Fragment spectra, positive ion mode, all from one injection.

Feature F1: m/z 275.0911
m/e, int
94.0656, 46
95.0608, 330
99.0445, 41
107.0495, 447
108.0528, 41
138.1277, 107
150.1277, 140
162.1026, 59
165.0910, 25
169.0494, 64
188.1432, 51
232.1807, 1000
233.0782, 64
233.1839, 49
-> The ion is C15H15O5+. Much of the strong signal is not assigned to this ion. RT 177 s.

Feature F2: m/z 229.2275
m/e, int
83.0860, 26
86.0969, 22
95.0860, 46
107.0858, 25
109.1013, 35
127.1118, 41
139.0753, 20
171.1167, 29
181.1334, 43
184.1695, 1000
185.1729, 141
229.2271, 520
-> Tentatively N-[3-(dimethylamino)propyl]octanamide, CCCCCCCC(=O)NCCCN(C)C (C13H28N2O, [M+H]+). (p = 0.69). RT 181 s.
Peaks:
- 95.0860: C7H11+
- 127.1118: C8H15O+
- 184.1695: C11H22NO+ (loss of C2H7N)
- 229.2271: C13H29N2O+ precursor
Ranked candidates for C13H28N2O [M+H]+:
- N-[3-(dimethylamino)propyl]octanamide, CCCCCCCC(=O)NCCCN(C)C (69%)
- not listed (31%)

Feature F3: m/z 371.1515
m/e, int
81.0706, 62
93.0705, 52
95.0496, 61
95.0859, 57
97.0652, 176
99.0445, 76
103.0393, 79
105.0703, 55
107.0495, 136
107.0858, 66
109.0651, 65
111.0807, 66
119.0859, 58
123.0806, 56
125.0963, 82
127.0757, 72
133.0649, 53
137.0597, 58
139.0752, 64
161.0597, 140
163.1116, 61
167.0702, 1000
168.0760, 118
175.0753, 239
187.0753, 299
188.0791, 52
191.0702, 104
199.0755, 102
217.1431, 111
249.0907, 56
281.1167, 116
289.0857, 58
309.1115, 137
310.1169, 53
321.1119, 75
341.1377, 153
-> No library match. No formula scored well. Fragments with one fitting formula: 127.0757 C7H11O2+, 125.0963 C8H13O+, 123.0806 C8H11O+, 119.0859 C9H11+, 111.0807 C7H11O+, 109.0651 C7H9O+, 107.0858 C8H11+, 107.0495 C7H7O+, 105.0703 C8H9+, 103.0393 C4H7O3+, 99.0445 C5H7O2+, 97.0652 C6H9O+, 95.0859 C7H11+, 95.0496 C6H7O+, 93.0705 C7H9+, 81.0706 C6H9+. RT 182 s.

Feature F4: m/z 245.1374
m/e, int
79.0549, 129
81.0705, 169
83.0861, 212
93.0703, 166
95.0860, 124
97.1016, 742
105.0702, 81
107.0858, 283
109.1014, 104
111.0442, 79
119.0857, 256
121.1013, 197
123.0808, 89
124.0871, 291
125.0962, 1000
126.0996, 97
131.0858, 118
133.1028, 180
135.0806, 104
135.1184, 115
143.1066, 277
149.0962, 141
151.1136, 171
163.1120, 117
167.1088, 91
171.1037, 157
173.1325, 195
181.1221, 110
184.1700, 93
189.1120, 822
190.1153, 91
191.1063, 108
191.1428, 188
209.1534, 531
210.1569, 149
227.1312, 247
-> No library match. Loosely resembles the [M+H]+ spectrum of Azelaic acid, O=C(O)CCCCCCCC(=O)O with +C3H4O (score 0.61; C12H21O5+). No formula scored well. Neutral losses: 3 H2O to 191.1063, CH2O2 + H2O to 181.1221. Fragments with one fitting formula: 173.1325 C13H17+, 131.0858 C10H11+, 125.0962 C8H13O+, 124.0871 C6H10N3+, 123.0808 C8H11O+, 121.1013 C9H13+, 119.0857 C9H11+, 111.0442 C6H7O2+, 109.1014 C8H13+, 107.0858 C8H11+, 105.0702 C8H9+, 97.1016 C7H13+, 95.0860 C7H11+, 93.0703 C7H9+, 83.0861 C6H11+, 81.0705 C6H9+, 79.0549 C6H7+. RT 185 s.

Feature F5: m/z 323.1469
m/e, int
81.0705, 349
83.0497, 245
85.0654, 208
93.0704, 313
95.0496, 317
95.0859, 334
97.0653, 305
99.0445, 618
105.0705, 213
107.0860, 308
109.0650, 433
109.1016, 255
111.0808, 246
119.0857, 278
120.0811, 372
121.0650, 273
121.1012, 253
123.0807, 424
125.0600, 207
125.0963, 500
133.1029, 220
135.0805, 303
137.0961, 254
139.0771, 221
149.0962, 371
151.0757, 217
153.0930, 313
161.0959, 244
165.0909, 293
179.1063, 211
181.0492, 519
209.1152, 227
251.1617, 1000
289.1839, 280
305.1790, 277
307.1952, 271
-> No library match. No formula scored well. Fragments with one fitting formula: 149.0962 C10H13O+, 125.0963 C8H13O+, 125.0600 C7H9O2+, 123.0807 C8H11O+, 121.1012 C9H13+, 121.0650 C8H9O+, 120.0811 C8H10N+, 119.0857 C9H11+, 111.0808 C7H11O+, 109.1016 C8H13+, 109.0650 C7H9O+, 107.0860 C8H11+, 105.0705 C8H9+, 99.0445 C5H7O2+, 97.0653 C6H9O+, 95.0859 C7H11+, 95.0496 C6H7O+, 93.0704 C7H9+, 85.0654 C5H9O+, 83.0497 C5H7O+, 81.0705 C6H9+. Commonly read as 120.0811 (phenylalanine immonium), though other structures fit. RT 189 s.

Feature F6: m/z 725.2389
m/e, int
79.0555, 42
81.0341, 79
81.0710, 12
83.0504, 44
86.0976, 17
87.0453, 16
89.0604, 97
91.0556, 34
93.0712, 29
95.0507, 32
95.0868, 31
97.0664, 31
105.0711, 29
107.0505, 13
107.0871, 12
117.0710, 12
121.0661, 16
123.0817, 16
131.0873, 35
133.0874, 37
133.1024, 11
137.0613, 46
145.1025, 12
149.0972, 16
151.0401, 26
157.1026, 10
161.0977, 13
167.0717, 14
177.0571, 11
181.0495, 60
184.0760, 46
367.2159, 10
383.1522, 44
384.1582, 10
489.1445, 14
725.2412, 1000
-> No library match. No formula scored well. Fragments with one fitting formula: 89.0604 C4H9O2+, 81.0341 C5H5O+. Commonly read as 89.0604 (polyethylene glycol unit), though other structures fit. RT 189 s.

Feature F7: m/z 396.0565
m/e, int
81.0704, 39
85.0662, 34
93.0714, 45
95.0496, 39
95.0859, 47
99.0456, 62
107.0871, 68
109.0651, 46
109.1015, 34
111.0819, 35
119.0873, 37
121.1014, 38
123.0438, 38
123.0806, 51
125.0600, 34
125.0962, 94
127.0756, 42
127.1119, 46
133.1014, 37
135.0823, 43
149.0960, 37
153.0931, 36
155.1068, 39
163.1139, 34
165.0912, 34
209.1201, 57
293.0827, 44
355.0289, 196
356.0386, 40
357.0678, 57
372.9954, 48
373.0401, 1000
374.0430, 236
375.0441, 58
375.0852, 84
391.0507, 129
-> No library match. No formula scored well. Fragments with one fitting formula: 125.0962 C8H13O+, 123.0806 C8H11O+. RT 193 s.

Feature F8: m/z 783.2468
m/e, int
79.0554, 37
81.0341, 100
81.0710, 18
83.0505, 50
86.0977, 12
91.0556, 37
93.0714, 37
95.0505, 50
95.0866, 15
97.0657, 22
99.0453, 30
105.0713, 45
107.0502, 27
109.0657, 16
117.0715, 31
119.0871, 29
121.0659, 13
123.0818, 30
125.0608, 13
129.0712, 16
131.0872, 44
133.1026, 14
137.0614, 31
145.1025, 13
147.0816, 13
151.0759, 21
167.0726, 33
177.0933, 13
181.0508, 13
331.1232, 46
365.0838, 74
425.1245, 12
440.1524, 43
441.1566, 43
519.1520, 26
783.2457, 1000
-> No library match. No formula scored well. Fragments with one fitting formula: 109.0657 C7H9O+, 97.0657 C6H9O+, 81.0341 C5H5O+. RT 195 s.

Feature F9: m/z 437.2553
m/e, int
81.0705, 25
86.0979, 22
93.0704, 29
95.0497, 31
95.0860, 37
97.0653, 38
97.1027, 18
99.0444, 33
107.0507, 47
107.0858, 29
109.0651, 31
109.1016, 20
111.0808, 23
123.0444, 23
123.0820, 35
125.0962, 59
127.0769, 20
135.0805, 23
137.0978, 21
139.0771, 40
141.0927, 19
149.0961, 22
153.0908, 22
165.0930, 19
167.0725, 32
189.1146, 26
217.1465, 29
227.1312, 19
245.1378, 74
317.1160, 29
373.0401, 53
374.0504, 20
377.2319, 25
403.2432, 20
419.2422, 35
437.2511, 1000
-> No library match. No formula scored well. Fragments with one fitting formula: 125.0962 C8H13O+, 123.0444 C7H7O2+, 111.0808 C7H11O+, 109.1016 C8H13+, 109.0651 C7H9O+, 107.0858 C8H11+, 99.0444 C5H7O2+, 97.0653 C6H9O+, 95.0860 C7H11+, 95.0497 C6H7O+, 93.0704 C7H9+, 81.0705 C6H9+. RT 195 s.

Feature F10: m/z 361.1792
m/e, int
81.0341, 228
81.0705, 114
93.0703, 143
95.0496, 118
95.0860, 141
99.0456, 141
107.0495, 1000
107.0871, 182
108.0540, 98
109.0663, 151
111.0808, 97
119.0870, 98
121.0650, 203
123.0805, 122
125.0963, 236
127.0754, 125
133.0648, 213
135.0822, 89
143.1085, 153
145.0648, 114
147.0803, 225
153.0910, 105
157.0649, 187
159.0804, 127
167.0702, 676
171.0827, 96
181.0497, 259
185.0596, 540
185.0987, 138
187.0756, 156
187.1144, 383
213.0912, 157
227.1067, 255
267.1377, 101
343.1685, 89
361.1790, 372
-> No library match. Ranked ion formulas (unconfirmed): C16H29N2O5S+ 0.38. Fragments with one fitting formula: 125.0963 C8H13O+, 123.0805 C8H11O+, 121.0650 C8H9O+, 111.0808 C7H11O+, 107.0495 C7H7O+, 95.0860 C7H11+, 95.0496 C6H7O+, 93.0703 C7H9+, 81.0705 C6H9+, 81.0341 C5H5O+. RT 196 s.

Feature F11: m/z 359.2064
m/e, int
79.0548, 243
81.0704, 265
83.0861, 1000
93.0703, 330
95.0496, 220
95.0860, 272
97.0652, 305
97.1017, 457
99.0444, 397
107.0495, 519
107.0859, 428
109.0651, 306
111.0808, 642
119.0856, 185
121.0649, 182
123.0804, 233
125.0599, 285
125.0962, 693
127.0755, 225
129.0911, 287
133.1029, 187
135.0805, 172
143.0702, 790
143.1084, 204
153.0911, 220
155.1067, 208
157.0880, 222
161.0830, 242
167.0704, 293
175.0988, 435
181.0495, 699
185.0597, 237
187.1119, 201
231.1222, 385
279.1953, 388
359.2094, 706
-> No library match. No formula scored well. Fragments with one fitting formula: 129.0911 C7H13O2+, 127.0755 C7H11O2+, 125.0962 C8H13O+, 125.0599 C7H9O2+, 121.0649 C8H9O+, 119.0856 C9H11+, 111.0808 C7H11O+, 109.0651 C7H9O+, 107.0859 C8H11+, 107.0495 C7H7O+, 99.0444 C5H7O2+, 97.1017 C7H13+, 97.0652 C6H9O+, 95.0860 C7H11+, 95.0496 C6H7O+, 93.0703 C7H9+, 83.0861 C6H11+, 81.0704 C6H9+, 79.0548 C6H7+. RT 199 s.

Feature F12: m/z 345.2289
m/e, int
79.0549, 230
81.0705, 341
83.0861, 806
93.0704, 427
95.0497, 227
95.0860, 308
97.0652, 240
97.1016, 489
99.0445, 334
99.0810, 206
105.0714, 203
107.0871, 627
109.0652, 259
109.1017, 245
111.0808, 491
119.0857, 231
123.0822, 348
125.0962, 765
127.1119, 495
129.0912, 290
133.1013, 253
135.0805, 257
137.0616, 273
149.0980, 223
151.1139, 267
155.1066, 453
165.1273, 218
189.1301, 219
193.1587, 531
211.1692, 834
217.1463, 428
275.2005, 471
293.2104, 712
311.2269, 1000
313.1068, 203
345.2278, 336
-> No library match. No formula scored well. Fragments with one fitting formula: 133.1013 C10H13+, 129.0912 C7H13O2+, 127.1119 C8H15O+, 125.0962 C8H13O+, 119.0857 C9H11+, 111.0808 C7H11O+, 109.1017 C8H13+, 109.0652 C7H9O+, 99.0810 C6H11O+, 99.0445 C5H7O2+, 97.1016 C7H13+, 97.0652 C6H9O+, 95.0860 C7H11+, 95.0497 C6H7O+, 93.0704 C7H9+, 83.0861 C6H11+, 81.0705 C6H9+, 79.0549 C6H7+. RT 201 s.

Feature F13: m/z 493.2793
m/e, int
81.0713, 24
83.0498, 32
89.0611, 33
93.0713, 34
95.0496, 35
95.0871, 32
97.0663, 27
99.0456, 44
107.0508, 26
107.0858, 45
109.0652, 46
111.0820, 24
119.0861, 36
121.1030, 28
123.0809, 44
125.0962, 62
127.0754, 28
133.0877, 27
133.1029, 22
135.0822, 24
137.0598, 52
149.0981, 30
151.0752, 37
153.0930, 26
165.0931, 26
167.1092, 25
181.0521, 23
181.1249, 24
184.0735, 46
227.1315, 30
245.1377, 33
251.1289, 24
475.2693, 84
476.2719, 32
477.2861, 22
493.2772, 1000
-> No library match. No formula scored well. Neutral losses: H2O to 475.2693. Fragments with one fitting formula: 123.0809 C8H11O+, 119.0861 C9H11+, 109.0652 C7H9O+, 107.0858 C8H11+, 95.0496 C6H7O+, 83.0498 C5H7O+. RT 202 s.

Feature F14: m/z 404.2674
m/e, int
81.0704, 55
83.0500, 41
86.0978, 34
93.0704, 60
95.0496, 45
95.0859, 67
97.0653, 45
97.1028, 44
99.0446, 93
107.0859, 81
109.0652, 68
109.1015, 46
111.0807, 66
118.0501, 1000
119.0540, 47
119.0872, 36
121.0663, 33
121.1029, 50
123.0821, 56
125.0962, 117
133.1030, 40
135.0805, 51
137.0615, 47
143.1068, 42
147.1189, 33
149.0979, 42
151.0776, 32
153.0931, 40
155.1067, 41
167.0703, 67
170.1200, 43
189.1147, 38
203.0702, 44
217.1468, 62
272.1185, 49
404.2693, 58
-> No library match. No formula scored well. Fragments with one fitting formula: 125.0962 C8H13O+, 118.0501 C4H8NO3+, 111.0807 C7H11O+, 109.0652 C7H9O+, 107.0859 C8H11+, 99.0446 C5H7O2+, 95.0859 C7H11+, 93.0704 C7H9+, 81.0704 C6H9+. RT 202 s.

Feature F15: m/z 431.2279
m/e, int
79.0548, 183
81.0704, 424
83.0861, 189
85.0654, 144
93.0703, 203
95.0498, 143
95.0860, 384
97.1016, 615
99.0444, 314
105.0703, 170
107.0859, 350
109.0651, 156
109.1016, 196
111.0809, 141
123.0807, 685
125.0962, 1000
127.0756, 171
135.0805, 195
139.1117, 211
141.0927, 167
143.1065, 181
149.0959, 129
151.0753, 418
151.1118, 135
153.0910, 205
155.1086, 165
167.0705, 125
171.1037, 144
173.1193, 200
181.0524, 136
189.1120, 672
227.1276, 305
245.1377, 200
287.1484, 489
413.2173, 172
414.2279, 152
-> Tentative composition C21H35O9+. RT 206 s.
Peaks:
- 79.0548: C6H7+
- 81.0704: C6H9+
- 83.0861: C6H11+
- 85.0654: C5H9O+
- 93.0703: C7H9+
- 95.0498: C6H7O+
- 95.0860: C7H11+
- 97.1016: C7H13+
- 99.0444: C5H7O2+
- 105.0703: C8H9+
- 107.0859: C8H11+
- 109.0651: C7H9O+
- 109.1016: C8H13+
- 111.0809: C7H11O+
- 123.0807: C8H11O+
- 125.0962: C8H13O+
- 127.0756: C7H11O2+
- 135.0805: C9H11O+
- 139.1117: C9H15O+
- 143.1065: C8H15O2+
- 149.0959: C10H13O+
- 151.0753: C9H11O2+
- 151.1118: C10H15O+
- 153.0910: C9H13O2+
- 167.0705: C9H11O3+
- 189.1120: C9H17O4+
- 227.1276: C12H19O4+
- 245.1377: C12H21O5+
- 287.1484: C14H23O6+
- 413.2173: C21H33O8+ (loss of H2O)

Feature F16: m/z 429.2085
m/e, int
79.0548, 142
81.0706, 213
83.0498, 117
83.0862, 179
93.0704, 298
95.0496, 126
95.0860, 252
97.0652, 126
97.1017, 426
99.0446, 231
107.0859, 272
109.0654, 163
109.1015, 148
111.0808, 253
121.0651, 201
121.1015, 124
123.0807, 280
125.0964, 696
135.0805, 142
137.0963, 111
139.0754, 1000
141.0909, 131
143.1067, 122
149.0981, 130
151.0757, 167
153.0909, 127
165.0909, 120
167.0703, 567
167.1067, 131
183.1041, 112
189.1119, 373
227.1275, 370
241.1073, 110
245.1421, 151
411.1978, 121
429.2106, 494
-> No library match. Ranked ion formulas (unconfirmed): C16H33N2O11+ 0.40; C25H33O4S+ 0.19; C19H34NaO9+ 0.16. Neutral losses: H2O to 411.1978. Fragments with one fitting formula: 137.0963 C9H13O+, 125.0964 C8H13O+, 123.0807 C8H11O+, 121.1015 C9H13+, 121.0651 C8H9O+, 111.0808 C7H11O+, 109.1015 C8H13+, 109.0654 C7H9O+, 107.0859 C8H11+, 99.0446 C5H7O2+, 97.1017 C7H13+, 97.0652 C6H9O+, 95.0860 C7H11+, 95.0496 C6H7O+, 93.0704 C7H9+, 83.0862 C6H11+, 83.0498 C5H7O+, 81.0706 C6H9+, 79.0548 C6H7+. RT 209 s.

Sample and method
Sample origin: Homo sapiens
Mass spectrometer: Q Exactive
Preparation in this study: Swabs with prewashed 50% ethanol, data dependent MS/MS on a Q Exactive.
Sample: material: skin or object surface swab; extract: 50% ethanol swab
Project: MS Group 4 Person 4.1 through 4.4
MassIVE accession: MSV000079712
